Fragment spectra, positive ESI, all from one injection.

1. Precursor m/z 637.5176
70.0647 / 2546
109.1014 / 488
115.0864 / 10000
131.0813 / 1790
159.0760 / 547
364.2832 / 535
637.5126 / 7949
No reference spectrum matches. Candidate ion formulas, none certain: C34H73N2O6S+, score 0.28. Fragments with one fitting formula: 159.0760 C6H11N2O3+, 131.0813 C5H11N2O2+, 115.0864 C5H11N2O+, 70.0647 C4H8N+. Commonly read as 70.0647 (proline immonium), though other structures fit. Elutes at 17.0 min.

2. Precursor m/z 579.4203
69.0694 / 740 C5H9+
81.0697 / 10000 C6H9+
93.0697 / 1483 C7H9+
95.0856 / 4221 C7H11+
107.0857 / 1815 C8H11+
109.1015 / 2156 C8H13+
121.1014 / 3040 C9H13+
123.1170 / 1199 C9H15+
137.1329 / 1818 C10H17+
149.1327 / 1404 C11H17+
163.1486 / 647 C12H19+
177.1645 / 470 C13H21+
183.0806 / 860 C13H11O+
187.0756 / 2484 C12H11O2+
197.0961 / 575 C14H13O+
203.1801 / 487 C15H23+
225.0916 / 6211 C15H13O2+
227.1071 / 1621 C15H15O2+
239.1073 / 1177 C16H15O2+
251.1070 / 2678 C17H15O2+
307.1704 / 786 C21H23O2+
579.4199 / 2590 precursor
Ion formula probably C41H55O2+. Elutes at 21.3 min.

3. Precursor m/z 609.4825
70.0649 / 2355 C4H8N+
90.0550 / 1053 C3H8NO2+
115.0869 / 10000 C5H11N2O+
133.0975 / 791 C5H13N2O2+
147.0768 / 762 C5H11N2O3+
159.0770 / 399
223.2062 / 1099 C15H27O+
252.2332 / 703 C16H30NO+
280.2277 / 905 C17H30NO2+
338.2700 / 1730 C20H36NO3+
369.2750 / 975 C20H37N2O4+
609.4824 / 517 precursor
C35H65N2O6+; most likely C35H64N2O6 as [M+H]+. No structure assigned. Likely class: Carboxylic acids and derivatives. Elutes at 20.1 min.

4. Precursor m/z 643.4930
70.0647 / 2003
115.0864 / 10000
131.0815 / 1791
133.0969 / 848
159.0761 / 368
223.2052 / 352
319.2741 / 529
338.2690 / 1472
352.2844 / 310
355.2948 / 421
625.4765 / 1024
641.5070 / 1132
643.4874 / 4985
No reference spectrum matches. No confident formula. Fragments with one fitting formula: 133.0969 C5H13N2O2+, 131.0815 C5H11N2O2+, 115.0864 C5H11N2O+, 70.0647 C4H8N+. Commonly read as 70.0647 (proline immonium), though other structures fit. Elutes at 16.8 min.

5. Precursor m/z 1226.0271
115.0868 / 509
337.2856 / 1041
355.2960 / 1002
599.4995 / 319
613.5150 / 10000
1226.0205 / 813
Ion formula probably C70H137N4O12+. This ion alone may not settle the call. Much of the strong signal is not assigned to this ion. Elutes at 17.2 min.

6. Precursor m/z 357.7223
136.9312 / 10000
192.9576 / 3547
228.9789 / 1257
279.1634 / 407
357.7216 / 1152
Likely inorganic or metal-containing ion. Elutes at 24.1 min.

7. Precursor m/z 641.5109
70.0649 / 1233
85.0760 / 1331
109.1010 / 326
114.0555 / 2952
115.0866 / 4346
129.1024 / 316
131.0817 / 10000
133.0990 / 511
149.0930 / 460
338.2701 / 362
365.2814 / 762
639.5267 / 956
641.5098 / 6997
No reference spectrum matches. Candidate ion formulas, none certain: C36H69N2O7+, score 0.31. Fragments with one fitting formula: 115.0866 C5H11N2O+, 114.0555 C5H8NO2+, 85.0760 C4H9N2+, 70.0649 C4H8N+. Elutes at 17.0 min.

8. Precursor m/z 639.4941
70.0652 / 1110 C4H8N+
81.0698 / 1387 C6H9+
95.0856 / 1246 C7H11+
97.1015 / 1511 C7H13+
106.0502 / 6870 C3H8NO3+
109.1018 / 1362 C8H13+
111.1175 / 882 C8H15+
115.0872 / 4385 C5H11N2O+
121.1013 / 1497 C9H13+
135.1173 / 1658 C10H15+
145.0613 / 10000 C5H9N2O3+
163.0723 / 1641 C5H11N2O4+
219.2114 / 2649 C16H27+
237.2223 / 4592 C16H29O+
266.2488 / 6973 C17H32NO+
294.2437 / 9956 C18H32NO2+
328.2495 / 1433 C18H34NO4+
381.2760 / 1752 C21H37N2O4+
399.2864 / 2432 C21H39N2O5+
534.4526 / 1148 C33H60NO4+
621.4830 / 3386 C36H65N2O6+ loss of H2O
639.4963 / 3262 precursor
C36H67N2O7+; most likely C36H66N2O7 as [M+H]+. No structure assigned. Likely class: Carboxylic acids and derivatives. Elutes at 20.3 min.
Chance of each structure for C36H66N2O7 [M+H]+: CC(C)CCCCCCCC=CCCC(=O)OC(CCCCCCCCCCC(C)C)CC(=O)NCC(=O)NC(CO)C(=O)O 0.30; CCCCCC=CCCCCCCCC(=O)OC(CCCCCCCC)CCCCCCC(=O)NCC(=O)NC(CO)C(=O)O 0.11; something else 0.59

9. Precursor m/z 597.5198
70.0647 / 3271 C4H8N+
83.0856 / 340
115.0867 / 10000 C5H11N2O+
133.0976 / 584 C5H13N2O2+
338.2696 / 894 C20H36NO3+
355.2964 / 464 C20H39N2O3+
597.5194 / 5674 precursor
C35H69N2O5+; most likely C35H68N2O5 as [M+H]+. No structure assigned. Likely class: Carboxylic acids and derivatives. Elutes at 22.0 min.
Chance of each structure for C35H68N2O5 [M+H]+: CCCCCCCCCCCCC(CC(=O)NC(CCCN)C(=O)O)OC(=O)CCCCCCCCCCCC(C)C (in silico) 0.10; CC(C)CCCCCCCCCCCC(=O)OC(CCCCCCCCCC(C)C)CC(=O)NC(CCCN)C(=O)O (in silico) 0.05; CCCCCCCCCCCCCCC(=O)OC(CCCCCCC)CCCCCCC(=O)NC(CCCN)C(=O)O 0.03; 5-amino-2-(9-undecanoyloxynonadecanoylamino)pentanoic acid, CCCCCCCCCCC(=O)OC(CCCCCCCCCC)CCCCCCCC(=O)NC(CCCN)C(=O)O 0.03; something else 0.79

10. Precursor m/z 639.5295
70.0650 / 2487 C4H8N+
95.0855 / 947 C7H11+
106.0501 / 1573 C3H8NO3+
109.1016 / 797 C8H13+
115.0870 / 10000 C5H11N2O+
116.0708 / 2668 C5H10NO2+
133.0981 / 983 C5H13N2O2+
145.0614 / 2114 C5H9N2O3+
159.0767 / 469 C6H11N2O3+
163.0722 / 345
235.2069 / 834 C16H27O+
264.2334 / 1133 C17H30NO+
292.2269 / 2417 C18H30NO2+
364.2846 / 1370 C22H38NO3+
379.2604 / 380
397.2705 / 685 C21H37N2O5+
619.4665 / 845
637.4779 / 610
639.5297 / 7598 precursor
C37H71N2O6+; most likely C37H70N2O6 as [M+H]+. No structure assigned. A better scan would help confirm this. Elutes at 19.5 min.

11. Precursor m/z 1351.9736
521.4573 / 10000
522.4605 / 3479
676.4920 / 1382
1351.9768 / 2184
Ion formula C72H141N2O16P2+; adduct and structure open. This ion alone may not settle the call. Much of the strong signal is not assigned to this ion. Elutes at 23.9 min.

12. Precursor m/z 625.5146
70.0648 / 3096 C4H8N+
84.0809 / 1260 C5H10N+
95.0855 / 441 C7H11+
109.1014 / 317
115.0867 / 10000 C5H11N2O+
116.0707 / 2957 C5H10NO2+
129.1024 / 1284 C6H13N2O+
131.0819 / 773 C5H11N2O2+
133.0977 / 926 C5H13N2O2+
147.1134 / 617 C6H15N2O2+
159.0769 / 477 C6H11N2O3+
350.2696 / 1048 C21H36NO3+
369.3115 / 426 C21H41N2O3+
625.5143 / 7524 precursor
C36H69N2O6+; most likely C36H68N2O6 as [M+H]+. No structure assigned. Likely class: Carboxylic acids and derivatives. Elutes at 17.1 min.

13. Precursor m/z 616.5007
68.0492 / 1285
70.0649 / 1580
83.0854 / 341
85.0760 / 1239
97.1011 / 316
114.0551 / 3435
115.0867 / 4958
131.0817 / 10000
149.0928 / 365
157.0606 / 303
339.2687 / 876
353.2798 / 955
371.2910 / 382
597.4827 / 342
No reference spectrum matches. No confident formula. Fragments with one fitting formula: 115.0867 C5H11N2O+, 114.0551 C5H8NO2+, 85.0760 C4H9N2+, 70.0649 C4H8N+, 68.0492 C4H6N+. Commonly read as 70.0649 (proline immonium), though other structures fit. Elutes at 16.8 min.

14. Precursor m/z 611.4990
70.0647 / 2566 C4H8N+
114.0552 / 300
115.0866 / 10000 C5H11N2O+
116.0707 / 2649 C5H10NO2+
133.0974 / 738 C5H13N2O2+
159.0766 / 432 C6H11N2O3+
319.2750 / 305
336.2540 / 481 C20H34NO3+
338.2692 / 1002 C20H36NO3+
355.2951 / 383
611.4987 / 9951 precursor
C35H67N2O6+; most likely C35H66N2O6 as [M+H]+. No structure assigned. Likely class: Carboxylic acids and derivatives. Elutes at 16.7 min.

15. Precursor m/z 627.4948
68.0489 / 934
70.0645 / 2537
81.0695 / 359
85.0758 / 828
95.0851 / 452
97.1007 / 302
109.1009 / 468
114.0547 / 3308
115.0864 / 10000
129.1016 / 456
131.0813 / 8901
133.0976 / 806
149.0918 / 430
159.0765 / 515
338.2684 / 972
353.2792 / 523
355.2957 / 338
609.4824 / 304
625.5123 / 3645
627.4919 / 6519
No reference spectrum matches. No confident formula. Fragments with one fitting formula: 131.0813 C5H11N2O2+, 115.0864 C5H11N2O+, 114.0547 C5H8NO2+, 85.0758 C4H9N2+, 70.0645 C4H8N+, 68.0489 C4H6N+. Commonly read as 70.0645 (proline immonium), though other structures fit. Elutes at 16.8 min.

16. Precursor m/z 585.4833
70.0648 / 3428 C4H8N+
97.0760 / 321
113.0712 / 331
115.0868 / 10000 C5H11N2O+
116.0708 / 3423 C5H10NO2+
133.0975 / 870 C5H13N2O2+
159.0768 / 485 C6H11N2O3+
319.2752 / 403 C20H35N2O+
338.2701 / 1541 C20H36NO3+
355.2962 / 497 C20H39N2O3+
585.4838 / 9878 precursor
Ion formula probably C33H65N2O6+. Likely class: Carboxylic acids and derivatives. Elutes at 16.6 min.

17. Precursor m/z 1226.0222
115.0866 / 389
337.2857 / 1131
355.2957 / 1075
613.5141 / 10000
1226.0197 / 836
Ion formula C70H137N4O12+; adduct and structure open. This ion alone may not settle the call. Much of the strong signal is not assigned to this ion. Elutes at 17.6 min.

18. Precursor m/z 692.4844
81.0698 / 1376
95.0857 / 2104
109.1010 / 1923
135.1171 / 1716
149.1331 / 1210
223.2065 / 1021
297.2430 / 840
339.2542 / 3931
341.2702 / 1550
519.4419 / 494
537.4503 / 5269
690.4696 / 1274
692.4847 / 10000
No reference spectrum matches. Candidate ion formulas, none certain: C36H71NO9P+, score 0.50. The first would be C36H70NO9P as [M+H]+. Under C36H71NO9P+: assigned ions: 537.4503 C33H61O5+, 519.4419 C33H59O4+, 341.2702 C20H37O4+, 339.2542 C20H35O4+, 297.2430 C18H33O3+, 223.2065 C15H27O+, 149.1331 C11H17+, 135.1171 C10H15+, 109.1010 C8H13+, 95.0857 C7H11+, 81.0698 C6H9+. Elutes at 18.3 min.

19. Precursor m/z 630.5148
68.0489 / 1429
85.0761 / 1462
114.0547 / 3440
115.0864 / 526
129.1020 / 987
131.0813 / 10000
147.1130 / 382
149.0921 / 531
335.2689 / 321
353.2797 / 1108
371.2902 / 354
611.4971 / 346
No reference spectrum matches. No confident formula. Fragments with one fitting formula: 131.0813 C5H11N2O2+, 115.0864 C5H11N2O+, 114.0547 C5H8NO2+, 85.0761 C4H9N2+, 68.0489 C4H6N+. Elutes at 17.3 min.

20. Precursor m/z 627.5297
70.0650 / 2625 C4H8N+
84.0810 / 938 C5H10N+
115.0870 / 10000 C5H11N2O+
129.1026 / 972 C6H13N2O+
131.0823 / 1509 C5H11N2O2+
133.0979 / 557 C5H13N2O2+
147.1138 / 406
159.0771 / 330
352.2860 / 1163 C21H38NO3+
625.5161 / 906
627.5305 / 5815 precursor
Ion formula probably C36H71N2O6+. Elutes at 19.0 min.

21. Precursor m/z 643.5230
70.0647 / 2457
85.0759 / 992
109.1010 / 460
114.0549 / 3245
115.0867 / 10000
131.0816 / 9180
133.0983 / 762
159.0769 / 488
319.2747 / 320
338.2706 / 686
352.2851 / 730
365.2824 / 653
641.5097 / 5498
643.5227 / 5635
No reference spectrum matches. Candidate ion formulas, none certain: C36H71N2O7+, score 0.17. Fragments with one fitting formula: 115.0867 C5H11N2O+, 114.0549 C5H8NO2+, 85.0759 C4H9N2+, 70.0647 C4H8N+. Commonly read as 70.0647 (proline immonium), though other structures fit. Elutes at 17.0 min.

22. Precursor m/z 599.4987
70.0649 / 2410 C4H8N+
83.0854 / 210
97.0760 / 277 C5H9N2+
113.0712 / 278 C5H9N2O+
115.0869 / 6558 C5H11N2O+
116.0708 / 2622 C5H10NO2+
133.0974 / 751 C5H13N2O2+
141.0663 / 219
159.0767 / 440 C6H11N2O3+
319.2752 / 414 C20H35N2O+
324.2549 / 385 C19H34NO3+
338.2700 / 1511 C20H36NO3+
339.2736 / 268
355.2964 / 431 C20H39N2O3+
599.5000 / 10000 precursor
C34H67N2O6+; most likely C34H66N2O6 as [M+H]+. No structure assigned. Likely class: Carboxylic acids and derivatives. Elutes at 17.0 min.

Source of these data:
Species: Tenacibaculum
Acquired on: impact II
Extract: Lyophilized
Medium: agar
Strain: Cn-5-34
Project: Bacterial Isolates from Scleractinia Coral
